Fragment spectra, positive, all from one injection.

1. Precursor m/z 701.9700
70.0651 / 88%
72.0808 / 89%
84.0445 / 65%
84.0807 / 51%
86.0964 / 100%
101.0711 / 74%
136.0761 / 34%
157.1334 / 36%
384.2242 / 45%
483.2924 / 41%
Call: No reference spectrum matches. Formula: undetermined. Small ions: 157.1334 C8H17N2O+, 136.0761 C8H10NO+, 101.0711 C4H9N2O+, 86.0964 C5H12N+, 84.0807 C5H10N+, 84.0445 C4H6NO+, 72.0808 C4H10N+, 70.0651 C4H8N+. Commonly read as 136.0761 (tyrosine immonium), 86.0964 (leucine or isoleucine immonium), 84.0807 (lysine or pipecolate immonium), though other structures fit. RT = 4.0 min

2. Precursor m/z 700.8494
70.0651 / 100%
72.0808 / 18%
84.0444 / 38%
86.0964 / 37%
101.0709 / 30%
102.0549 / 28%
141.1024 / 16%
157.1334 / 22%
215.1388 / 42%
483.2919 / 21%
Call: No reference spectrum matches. Formula: undetermined. Small ions: 157.1334 C8H17N2O+, 141.1024 C7H13N2O+, 102.0549 C4H8NO2+, 101.0709 C4H9N2O+, 86.0964 C5H12N+, 84.0444 C4H6NO+, 72.0808 C4H10N+, 70.0651 C4H8N+. Commonly read as 86.0964 (leucine or isoleucine immonium), 84.0444 (glutamate or glutamine fragment), 70.0651 (proline immonium), though other structures fit. RT = 4.0 min

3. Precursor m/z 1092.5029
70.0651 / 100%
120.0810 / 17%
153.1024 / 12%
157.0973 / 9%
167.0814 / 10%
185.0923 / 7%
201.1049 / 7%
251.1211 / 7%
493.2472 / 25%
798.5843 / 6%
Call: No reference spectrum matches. Formula: undetermined. Small ions: 167.0814 C8H11N2O2+, 157.0973 C7H13N2O2+, 153.1024 C8H13N2O+, 120.0810 C8H10N+, 70.0651 C4H8N+. Commonly read as 120.0810 (phenylalanine immonium), 70.0651 (proline immonium), though other structures fit. RT = 4.4 min

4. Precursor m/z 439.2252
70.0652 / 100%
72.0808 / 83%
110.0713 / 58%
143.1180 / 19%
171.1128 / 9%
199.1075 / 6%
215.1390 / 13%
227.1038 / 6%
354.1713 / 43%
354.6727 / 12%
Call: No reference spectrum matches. Formula: undetermined. Small ions: 171.1128 C8H15N2O2+, 143.1180 C7H15N2O+, 110.0713 C5H8N3+, 72.0808 C4H10N+, 70.0652 C4H8N+. Commonly read as 110.0713 (histidine immonium), 70.0652 (proline immonium), though other structures fit. RT = 3.2 min

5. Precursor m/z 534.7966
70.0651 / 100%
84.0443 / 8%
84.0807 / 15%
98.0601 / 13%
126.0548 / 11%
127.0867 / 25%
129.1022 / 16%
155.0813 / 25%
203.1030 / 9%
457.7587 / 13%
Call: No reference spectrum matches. Formula: undetermined. Small ions: 155.0813 C7H11N2O2+, 129.1022 C6H13N2O+, 127.0867 C6H11N2O+, 126.0548 C6H8NO2+, 98.0601 C5H8NO+, 84.0807 C5H10N+, 84.0443 C4H6NO+, 70.0651 C4H8N+. Commonly read as 70.0651 (proline immonium), though other structures fit. RT = 3.2 min

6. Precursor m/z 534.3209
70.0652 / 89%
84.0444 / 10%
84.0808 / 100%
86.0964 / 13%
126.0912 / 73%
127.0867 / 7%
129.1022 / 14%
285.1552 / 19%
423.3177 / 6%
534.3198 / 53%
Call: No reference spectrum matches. Formula: undetermined. Small ions: 129.1022 C6H13N2O+, 127.0867 C6H11N2O+, 126.0912 C7H12NO+, 86.0964 C5H12N+, 84.0808 C5H10N+, 84.0444 C4H6NO+, 70.0652 C4H8N+. Commonly read as 84.0808 (lysine or pipecolate immonium), 70.0652 (proline immonium), though other structures fit. RT = 3.0 min

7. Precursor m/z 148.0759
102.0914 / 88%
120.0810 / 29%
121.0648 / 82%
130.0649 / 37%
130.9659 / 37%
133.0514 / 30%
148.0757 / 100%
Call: Composition C9H10NO+; not identified further. Estimated probability 1.00. RT = 2.6 min.
Fragment ions: 148.0757 precursor; 133.0514 C8H7NO+•; 130.0649 C9H8N+ (loss of H2O); 121.0648 C8H9O+ (loss of HCN); 120.0810 C8H10N+ (loss of CO)

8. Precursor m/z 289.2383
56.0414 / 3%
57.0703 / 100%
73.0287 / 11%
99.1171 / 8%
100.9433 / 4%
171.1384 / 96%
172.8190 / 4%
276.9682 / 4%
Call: Tentatively 2-(2-butoxyethoxy)ethyl 2-ethylhexanoate, CCCCOCCOCCOC(=O)C(CC)CCCC (C16H32O4, [M+H]+). Class: Fatty Acyls. Estimated probability 0.52. RT = 8.1 min.
Fragment ions: 171.1384 C10H19O2+; 99.1171 C7H15+; 73.0287 C3H5O2+; 57.0703 C4H9+
Structure candidates for C16H32O4 [M+H]+, most likely first: 2-(2-butoxyethoxy)ethyl 2-ethylhexanoate, CCCCOCCOCCOC(=O)C(CC)CCCC: 52%; not listed: 48%

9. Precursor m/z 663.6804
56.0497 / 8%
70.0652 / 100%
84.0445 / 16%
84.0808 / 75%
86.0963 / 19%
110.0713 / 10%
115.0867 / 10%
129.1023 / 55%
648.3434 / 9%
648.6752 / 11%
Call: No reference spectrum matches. Formula: undetermined. Small ions: 129.1023 C6H13N2O+, 115.0867 C5H11N2O+, 110.0713 C5H8N3+, 86.0963 C5H12N+, 84.0808 C5H10N+, 84.0445 C4H6NO+, 70.0652 C4H8N+, 56.0497 C3H6N+. Commonly read as 86.0963 (leucine or isoleucine immonium), 84.0808 (lysine or pipecolate immonium), 84.0445 (glutamate or glutamine fragment), though other structures fit. RT = 3.6 min

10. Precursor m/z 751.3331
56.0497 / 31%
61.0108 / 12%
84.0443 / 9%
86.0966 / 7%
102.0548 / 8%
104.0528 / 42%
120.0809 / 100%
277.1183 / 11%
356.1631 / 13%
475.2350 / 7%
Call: Best ion formula, uncertain: C34H51N6O11S+. Estimated probability 0.88. RT = 4.7 min.
Fragment ions: 277.1183 C14H17N2O4+; 120.0809 C8H10N+; 104.0528 C4H10NS+; 102.0548 C4H8NO2+; 86.0966 C5H12N+; 84.0443 C4H6NO+; 61.0108 C2H5S+; 56.0497 C3H6N+

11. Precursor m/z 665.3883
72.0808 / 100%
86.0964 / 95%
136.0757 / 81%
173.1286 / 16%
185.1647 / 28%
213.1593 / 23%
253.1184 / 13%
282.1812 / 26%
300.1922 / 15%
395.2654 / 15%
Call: Likely formula C32H52N6O9 ([M+H]+, ion C32H53N6O9+). Estimated probability 0.73. RT = 4.3 min.
Fragment ions: 395.2654 C20H35N4O4+; 300.1922 C14H26N3O4+; 282.1812 C14H24N3O3+; 253.1184 C12H17N2O4+; 213.1593 C11H21N2O2+; 185.1647 C10H21N2O+; 173.1286 C8H17N2O2+; 136.0757 C8H10NO+; 86.0964 C5H12N+; 72.0808 C4H10N+

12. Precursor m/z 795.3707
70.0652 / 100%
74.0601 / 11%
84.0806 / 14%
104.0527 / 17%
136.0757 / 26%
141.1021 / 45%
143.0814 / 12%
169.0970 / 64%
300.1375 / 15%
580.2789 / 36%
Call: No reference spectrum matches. Formula: undetermined. Small ions: 169.0970 C8H13N2O2+, 143.0814 C6H11N2O2+, 141.1021 C7H13N2O+, 136.0757 C8H10NO+, 84.0806 C5H10N+, 74.0601 C3H8NO+, 70.0652 C4H8N+. Commonly read as 136.0757 (tyrosine immonium), 70.0652 (proline immonium), though other structures fit. RT = 4.1 min

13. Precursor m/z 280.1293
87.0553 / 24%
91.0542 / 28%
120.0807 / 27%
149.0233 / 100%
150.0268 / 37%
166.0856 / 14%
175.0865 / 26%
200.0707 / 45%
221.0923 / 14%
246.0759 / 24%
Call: [M+H]+ of C13H17N3O4; probably asparaginyl-phenylalanine, NC(=O)CC(N)C(=O)NC(Cc1ccccc1)C(=O)O or a near isomer. Class: Carboxylic acids and derivatives. Estimated probability 0.82. RT = 2.9 min.
Fragment ions: 221.0923 C11H13N2O3+ (loss of C2H5NO); 200.0707 C12H10NO2+ (loss of CH8N2O2); 175.0865 C10H11N2O+; 166.0856 C9H12NO2+; 149.0233 C8H5O3+; 120.0807 C8H10N+; 91.0542 C7H7+; 87.0553 C3H7N2O+
Structure candidates for C13H17N3O4 [M+H]+, most likely first: asparaginyl-phenylalanine, NC(=O)CC(N)C(=O)NC(Cc1ccccc1)C(=O)O: 82%; not listed: 18%

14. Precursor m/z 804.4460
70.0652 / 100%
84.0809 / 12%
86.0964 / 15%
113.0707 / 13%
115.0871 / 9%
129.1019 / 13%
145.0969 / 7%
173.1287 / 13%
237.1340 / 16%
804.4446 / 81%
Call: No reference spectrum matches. Formula: undetermined. Small ions: 173.1287 C8H17N2O2+, 145.0969 C6H13N2O2+, 129.1019 C6H13N2O+, 115.0871 C5H11N2O+, 113.0707 C5H9N2O+, 86.0964 C5H12N+, 84.0809 C5H10N+, 70.0652 C4H8N+. Commonly read as 70.0652 (proline immonium), though other structures fit. RT = 3.9 min

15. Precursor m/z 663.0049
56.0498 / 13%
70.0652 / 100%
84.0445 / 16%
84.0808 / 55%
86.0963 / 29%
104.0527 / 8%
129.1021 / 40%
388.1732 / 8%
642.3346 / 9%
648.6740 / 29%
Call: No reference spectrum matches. Formula: undetermined. Small ions: 129.1021 C6H13N2O+, 86.0963 C5H12N+, 84.0808 C5H10N+, 84.0445 C4H6NO+, 70.0652 C4H8N+, 56.0498 C3H6N+. Commonly read as 86.0963 (leucine or isoleucine immonium), 84.0808 (lysine or pipecolate immonium), 84.0445 (glutamate or glutamine fragment), though other structures fit. RT = 3.6 min

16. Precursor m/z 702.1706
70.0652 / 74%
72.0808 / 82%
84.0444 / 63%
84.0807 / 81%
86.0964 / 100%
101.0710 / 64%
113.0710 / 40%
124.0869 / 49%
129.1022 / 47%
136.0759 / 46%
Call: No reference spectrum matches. Formula: undetermined. Small ions: 136.0759 C8H10NO+, 129.1022 C6H13N2O+, 124.0869 C6H10N3+, 113.0710 C5H9N2O+, 101.0710 C4H9N2O+, 86.0964 C5H12N+, 84.0807 C5H10N+, 84.0444 C4H6NO+, 72.0808 C4H10N+, 70.0652 C4H8N+. Commonly read as 136.0759 (tyrosine immonium), 86.0964 (leucine or isoleucine immonium), 84.0807 (lysine or pipecolate immonium), though other structures fit. RT = 4.0 min

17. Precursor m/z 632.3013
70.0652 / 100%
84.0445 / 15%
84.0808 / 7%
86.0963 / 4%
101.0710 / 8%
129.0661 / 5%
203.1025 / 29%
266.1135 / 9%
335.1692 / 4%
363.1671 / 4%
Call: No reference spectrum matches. Formula: undetermined. Small ions: 101.0710 C4H9N2O+, 84.0808 C5H10N+, 84.0445 C4H6NO+, 70.0652 C4H8N+. Commonly read as 70.0652 (proline immonium), though other structures fit. RT = 3.7 min

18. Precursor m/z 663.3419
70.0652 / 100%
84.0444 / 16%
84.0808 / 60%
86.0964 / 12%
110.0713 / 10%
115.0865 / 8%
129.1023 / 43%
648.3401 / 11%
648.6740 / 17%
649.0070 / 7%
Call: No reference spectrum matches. Formula: undetermined. Small ions: 129.1023 C6H13N2O+, 115.0865 C5H11N2O+, 110.0713 C5H8N3+, 86.0964 C5H12N+, 84.0808 C5H10N+, 84.0444 C4H6NO+, 70.0652 C4H8N+. Commonly read as 84.0808 (lysine or pipecolate immonium), 84.0444 (glutamate or glutamine fragment), 70.0652 (proline immonium), though other structures fit. RT = 3.6 min

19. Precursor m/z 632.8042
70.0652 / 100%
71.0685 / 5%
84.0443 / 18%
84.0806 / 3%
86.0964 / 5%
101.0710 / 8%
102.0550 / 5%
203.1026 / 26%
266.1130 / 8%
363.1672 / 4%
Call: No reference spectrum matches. Formula: undetermined. Small ions: 102.0550 C4H8NO2+, 101.0710 C4H9N2O+, 86.0964 C5H12N+, 84.0443 C4H6NO+, 70.0652 C4H8N+. Commonly read as 84.0443 (glutamate or glutamine fragment), 70.0652 (proline immonium), though other structures fit. RT = 3.7 min

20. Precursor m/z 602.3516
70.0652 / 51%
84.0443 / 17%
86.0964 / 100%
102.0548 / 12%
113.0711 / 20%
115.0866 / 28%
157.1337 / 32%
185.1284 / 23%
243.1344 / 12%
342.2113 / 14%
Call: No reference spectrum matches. Formula: undetermined. Small ions: 157.1337 C8H17N2O+, 115.0866 C5H11N2O+, 113.0711 C5H9N2O+, 102.0548 C4H8NO2+, 86.0964 C5H12N+, 84.0443 C4H6NO+, 70.0652 C4H8N+. Commonly read as 86.0964 (leucine or isoleucine immonium), 84.0443 (glutamate or glutamine fragment), 70.0652 (proline immonium), though other structures fit. RT = 3.8 min

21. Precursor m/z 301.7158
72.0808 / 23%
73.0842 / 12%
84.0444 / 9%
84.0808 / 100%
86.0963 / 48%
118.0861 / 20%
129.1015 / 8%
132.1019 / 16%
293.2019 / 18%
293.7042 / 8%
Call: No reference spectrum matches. Formula: undetermined. Small ions: 86.0963 C5H12N+, 84.0808 C5H10N+, 84.0444 C4H6NO+, 72.0808 C4H10N+. Commonly read as 86.0963 (leucine or isoleucine immonium), 84.0808 (lysine or pipecolate immonium), though other structures fit. RT = 3.3 min

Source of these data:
Organism or sample type: Homo sapiens
Acquired on: Q Exactive
This injection: clinical group: cystic fibrosis
Dataset: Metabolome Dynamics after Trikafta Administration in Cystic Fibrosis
Keywords: Cystic fibrosis, TRIKAFTA
